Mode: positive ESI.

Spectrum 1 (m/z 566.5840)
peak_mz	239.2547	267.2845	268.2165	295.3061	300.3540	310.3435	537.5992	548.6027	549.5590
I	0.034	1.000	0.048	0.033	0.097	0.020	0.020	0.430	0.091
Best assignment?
Ion formula probably C37H76NO2+. It comes off at 62.1 min.

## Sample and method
Organism: Homo sapiens
Acquired on: LTQ Orbitrap Velos
Sample metadata: time: 36 h; treatment: mock infection; extract: MPLEx chloroform phase (lipids); material: primary human microvascular endothelial cells; method: lipidomics, positive mode, HSS T3 column, LTQ Orbitrap Velos
Title: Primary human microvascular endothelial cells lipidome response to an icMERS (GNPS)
